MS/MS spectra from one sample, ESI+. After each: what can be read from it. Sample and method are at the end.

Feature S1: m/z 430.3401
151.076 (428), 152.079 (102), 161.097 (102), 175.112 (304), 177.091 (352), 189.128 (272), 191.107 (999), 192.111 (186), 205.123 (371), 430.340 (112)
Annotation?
Best ion formula, uncertain: C28H45O3+. The selected precursor is its M+1 isotope peak. RT = 493 s

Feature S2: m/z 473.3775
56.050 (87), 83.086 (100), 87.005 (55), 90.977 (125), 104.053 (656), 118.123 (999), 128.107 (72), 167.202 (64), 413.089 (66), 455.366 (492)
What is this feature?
Tentative formulas, best first: C26H53N2O3S+ 0.69. Top candidate: [M+H]+ of C26H52N2O3S. Assuming C26H53N2O3S+: fragment formulas: 455.366 C26H51N2O2S+, 128.107 C7H14NO+, 118.123 C6H16NO+, 104.053 C4H10NS+, 83.086 C6H11+, 56.050 C3H6N+. RT = 472 s

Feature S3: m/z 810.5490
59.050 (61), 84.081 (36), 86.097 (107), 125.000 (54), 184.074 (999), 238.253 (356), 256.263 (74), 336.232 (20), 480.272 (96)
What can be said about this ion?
A weak lead: PI-Cer 35:1;O3, C41H80NO12P, [M+H]+. RT = 538 s.
Fragment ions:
- 480.272: C22H43NO8P+
- 256.263: C16H34NO+
- 238.253: C16H32N+
- 184.074: C5H15NO4P+
- 125.000: C2H6O4P+
- 86.097: C5H12N+
- 59.050: C3H7O+

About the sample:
Organism: Mus musculus
Mass spectrometer: Q Exactive
This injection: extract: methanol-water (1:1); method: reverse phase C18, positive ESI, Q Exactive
Study: ABX 3D Mouse Plates 1-16
